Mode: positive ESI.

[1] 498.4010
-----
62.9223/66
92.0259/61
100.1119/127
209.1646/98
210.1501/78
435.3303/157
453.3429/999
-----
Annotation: Mass differences fit C2H7N to 453.3429. By mass alone: 100.1119 C6H14N+. No confident formula. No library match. Retention time: 180 s.

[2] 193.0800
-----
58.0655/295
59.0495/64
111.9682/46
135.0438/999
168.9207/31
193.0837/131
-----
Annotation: No confident formula. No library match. Retention time: 132 s.

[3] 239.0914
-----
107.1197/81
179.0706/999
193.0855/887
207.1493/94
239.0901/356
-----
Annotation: Likely formula C12H14O5 ([M+H]+, ion C12H15O5+). Retention time: 185 s.
Structure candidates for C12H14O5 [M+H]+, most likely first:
3-(4-methoxyphenyl)pentanedioic acid, COc1ccc(C(CC(=O)O)CC(=O)O)cc1, p=0.23
COc1cc2c(cc1CCC(=O)O)OCCO2, p=0.09
COc1cc(CCC(=O)O)c2c(c1)OCCO2, p=0.07
not listed, p=0.61
Assigned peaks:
239.0901 C12H15O5+ precursor
193.0855 C11H13O3+ (loss of CH2O2)
179.0706 C10H11O3+ (loss of C2H4O2)

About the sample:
Organism or sample type: Homo sapiens
Mass spectrometer: Q Exactive
Study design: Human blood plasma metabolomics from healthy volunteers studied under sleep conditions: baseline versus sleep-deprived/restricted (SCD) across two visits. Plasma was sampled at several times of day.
Sample: sampling clock time: 5:20; material: blood plasma; method: C18 positive mode Q Exactive; extract: methanol-water (4:1); time: Visit1; clinical group: sleep deprivation
Study: ONR Primary - Human-Plasma
Repository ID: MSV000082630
